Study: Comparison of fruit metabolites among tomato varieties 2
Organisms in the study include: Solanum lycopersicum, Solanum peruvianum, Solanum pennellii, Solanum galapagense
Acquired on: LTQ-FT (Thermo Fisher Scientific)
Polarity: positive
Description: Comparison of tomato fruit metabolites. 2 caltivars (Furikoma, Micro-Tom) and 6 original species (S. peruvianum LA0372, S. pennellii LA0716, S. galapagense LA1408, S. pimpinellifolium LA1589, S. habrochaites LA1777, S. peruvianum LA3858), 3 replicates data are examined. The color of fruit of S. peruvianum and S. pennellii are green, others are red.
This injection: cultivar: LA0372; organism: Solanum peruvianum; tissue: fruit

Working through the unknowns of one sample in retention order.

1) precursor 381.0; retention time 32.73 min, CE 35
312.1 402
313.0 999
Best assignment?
Likely inorganic or metal-containing ion. A better scan would help confirm this. (p = 0.78)

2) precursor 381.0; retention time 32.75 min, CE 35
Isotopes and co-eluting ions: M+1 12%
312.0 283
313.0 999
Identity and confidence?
Likely inorganic or metal-containing ion. (p = 0.80)

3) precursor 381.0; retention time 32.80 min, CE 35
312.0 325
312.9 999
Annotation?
Likely inorganic or metal-containing ion. A better scan would help confirm this. (p = 0.78)

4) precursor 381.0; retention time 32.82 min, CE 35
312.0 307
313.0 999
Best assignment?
Likely inorganic or metal-containing ion. A better scan would help confirm this. (p = 0.78)

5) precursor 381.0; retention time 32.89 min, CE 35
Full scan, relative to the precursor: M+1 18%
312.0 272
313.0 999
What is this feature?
Likely inorganic or metal-containing ion. A better scan would help confirm this. (p = 0.78)

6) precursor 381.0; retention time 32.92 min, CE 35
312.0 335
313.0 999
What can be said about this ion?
Likely inorganic or metal-containing ion. A better scan would help confirm this. (p = 0.78)

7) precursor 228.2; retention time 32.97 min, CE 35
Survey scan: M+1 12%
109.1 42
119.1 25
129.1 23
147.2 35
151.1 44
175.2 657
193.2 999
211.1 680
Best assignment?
Best ion formula, uncertain: C13H26NO2+.

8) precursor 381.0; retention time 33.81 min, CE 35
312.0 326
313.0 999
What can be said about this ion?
Likely inorganic or metal-containing ion. A better scan would help confirm this. (p = 0.78)

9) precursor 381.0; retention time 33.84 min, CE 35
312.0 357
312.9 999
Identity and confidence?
Likely inorganic or metal-containing ion. A better scan would help confirm this. (p = 0.78)

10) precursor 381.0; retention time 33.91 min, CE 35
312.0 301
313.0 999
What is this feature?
Likely inorganic or metal-containing ion. (p = 0.80)

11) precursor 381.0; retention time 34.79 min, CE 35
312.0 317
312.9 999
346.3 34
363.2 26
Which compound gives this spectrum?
Likely inorganic or metal-containing ion. A better scan would help confirm this. (p = 0.78)

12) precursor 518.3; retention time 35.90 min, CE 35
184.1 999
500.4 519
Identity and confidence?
Best ion formula, uncertain: C26H49NO7P+. Likely class: Glycerophospholipids. A better scan would help confirm this. (p = 0.71)

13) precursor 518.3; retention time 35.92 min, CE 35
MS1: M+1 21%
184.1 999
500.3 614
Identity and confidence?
Best ion formula, uncertain: C26H49NO7P+. A better scan would help confirm this.

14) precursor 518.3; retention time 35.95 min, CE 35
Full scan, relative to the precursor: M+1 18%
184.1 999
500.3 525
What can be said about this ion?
Best ion formula, uncertain: C26H49NO7P+. A better scan would help confirm this.

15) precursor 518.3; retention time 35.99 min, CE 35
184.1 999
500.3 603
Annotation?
Ion formula C26H49NO7P+; adduct and structure open. A better scan would help confirm this. (p = 0.95)
